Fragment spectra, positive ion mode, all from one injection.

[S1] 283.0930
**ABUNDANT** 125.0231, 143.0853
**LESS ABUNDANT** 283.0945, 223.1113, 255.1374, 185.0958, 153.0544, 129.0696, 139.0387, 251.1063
Tentatively Citreopyrone D, COc1cc(=O)oc(C=CC=CC=CC(C)=O)c1C or a related isomer (C15H16O4, [M+Na]+). This ion alone may not settle the call. RT = 4.9 min

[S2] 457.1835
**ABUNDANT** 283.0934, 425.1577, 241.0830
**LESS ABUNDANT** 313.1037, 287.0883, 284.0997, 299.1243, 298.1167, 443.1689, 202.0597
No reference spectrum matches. Candidate ion formulas, none certain: C24H26N4NaO4+ (score 0.20, explains 88%). Mass differences fit CH4O to 425.1577. RT = 4.9 min

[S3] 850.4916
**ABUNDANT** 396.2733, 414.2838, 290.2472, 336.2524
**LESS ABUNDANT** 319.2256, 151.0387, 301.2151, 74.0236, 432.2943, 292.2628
Ion formula probably C45H72NO14+. RT = 4.9 min

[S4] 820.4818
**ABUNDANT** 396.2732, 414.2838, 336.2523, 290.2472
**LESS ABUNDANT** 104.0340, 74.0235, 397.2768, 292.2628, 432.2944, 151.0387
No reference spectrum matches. Formula: undetermined. Low-mass fragments fit 104.0340 C3H6NO3+, 74.0235 C2H4NO2+. RT = 4.9 min

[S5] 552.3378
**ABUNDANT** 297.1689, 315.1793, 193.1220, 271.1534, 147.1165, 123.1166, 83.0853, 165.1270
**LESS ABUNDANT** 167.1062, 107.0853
C27H46N5O7+; most likely C27H45N5O7 as [M+H]+. No structure assigned. Class: Peptidomimetics. This scan alone may not settle the call. RT = 4.9 min

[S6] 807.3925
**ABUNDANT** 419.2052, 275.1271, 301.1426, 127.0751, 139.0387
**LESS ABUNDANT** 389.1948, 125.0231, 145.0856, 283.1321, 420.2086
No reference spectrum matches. Formula: undetermined. Low-mass fragments fit 145.0856 C7H13O3+, 139.0387 C7H7O3+, 127.0751 C7H11O2+, 125.0231 C6H5O3+. RT = 5.0 min

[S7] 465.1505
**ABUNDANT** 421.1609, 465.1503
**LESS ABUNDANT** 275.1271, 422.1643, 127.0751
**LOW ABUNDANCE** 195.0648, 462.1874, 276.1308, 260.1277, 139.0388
Ion formula probably C24H26NaO8+. RT = 5.0 min.
Structure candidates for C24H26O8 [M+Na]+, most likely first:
  0.13 berkeleyacetal C, CC1OC2OC(=O)C3(C)CC4C5(CO5)C5=CC(=O)OC(C)(C)C5=CC(=O)C4(C)C(C1=O)C23
  0.87 none of these

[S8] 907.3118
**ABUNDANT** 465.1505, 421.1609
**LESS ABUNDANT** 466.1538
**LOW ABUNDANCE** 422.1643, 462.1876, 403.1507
Ion formula probably C48H52NaO16+. RT = 5.0 min

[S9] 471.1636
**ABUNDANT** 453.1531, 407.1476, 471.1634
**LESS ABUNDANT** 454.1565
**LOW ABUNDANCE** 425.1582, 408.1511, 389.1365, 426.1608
C25H27O9+; most likely C25H26O9 as [M+H]+. No structure assigned. RT = 5.0 min

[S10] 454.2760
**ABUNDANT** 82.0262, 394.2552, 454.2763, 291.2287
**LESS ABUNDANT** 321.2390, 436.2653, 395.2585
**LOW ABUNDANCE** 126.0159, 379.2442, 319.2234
Tentatively Sphingofungin C, CCCCCCC(O)CCCCCCC=CC(OC(C)=O)C(O)C(O)C(N)C(=O)O or a related isomer (C22H41NO7, [M+Na]+). Class: Fatty Acyls. RT = 5.0 min.
Structure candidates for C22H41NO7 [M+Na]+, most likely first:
  0.39 Sphingofungin C, CCCCCCC(O)CCCCCCC=CC(OC(C)=O)C(O)C(O)C(N)C(=O)O
  0.06 4-acetyloxy-2-amino-3,5,14-trihydroxyicos-6-enoic acid, CCCCCCC(O)CCCCCCC=CC(O)C(OC(C)=O)C(O)C(N)C(=O)O
  0.55 none of these

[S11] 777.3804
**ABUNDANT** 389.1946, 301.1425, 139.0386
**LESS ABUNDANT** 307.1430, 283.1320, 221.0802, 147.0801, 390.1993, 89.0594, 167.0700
The ion at 389.1946 would be the monomer if this is a proton-bound dimer. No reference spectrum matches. Formula: undetermined. Low-mass fragments fit 139.0386 C7H7O3+, 89.0594 C4H9O2+. RT = 5.0 min

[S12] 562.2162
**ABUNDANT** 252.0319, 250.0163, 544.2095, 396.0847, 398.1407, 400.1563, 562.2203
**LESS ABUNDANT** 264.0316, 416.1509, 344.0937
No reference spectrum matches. Formula: undetermined. RT = 5.0 min

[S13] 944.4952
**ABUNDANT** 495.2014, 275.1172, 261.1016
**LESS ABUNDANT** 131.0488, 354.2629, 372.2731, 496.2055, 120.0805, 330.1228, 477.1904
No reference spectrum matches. Formula: undetermined. Low-mass fragments fit 120.0805 C8H10N+. RT = 5.0 min

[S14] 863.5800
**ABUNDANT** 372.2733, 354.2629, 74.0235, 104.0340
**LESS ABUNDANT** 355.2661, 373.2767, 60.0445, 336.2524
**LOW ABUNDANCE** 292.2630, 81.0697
Tentatively 4-acetyloxy-2-amino-3,5,14-trihydroxyicos-6-enoic acid, CCCCCCC(O)CCCCCCC=CC(O)C(OC(C)=O)C(O)C(N)C(=O)O or a related isomer (C22H41NO7, [2M+H]+). This ion alone may not settle the call. RT = 5.0 min

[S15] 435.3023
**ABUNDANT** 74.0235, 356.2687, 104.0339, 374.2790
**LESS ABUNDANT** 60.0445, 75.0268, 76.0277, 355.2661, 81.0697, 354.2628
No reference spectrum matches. Formula: undetermined. Low-mass fragments fit 104.0339 C3H6NO3+, 81.0697 C6H9+, 74.0235 C2H4NO2+, 60.0445 C2H6NO+. RT = 5.0 min

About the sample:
Source given for the study: Alternaria
Acquired on: Q Exactive
Time: 3 weeks
Extract: ethyl acetate
Method: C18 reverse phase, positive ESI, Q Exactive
Material: fungal culture extract
Data set: Chemical and Genetic Fungal Diversity
Accession: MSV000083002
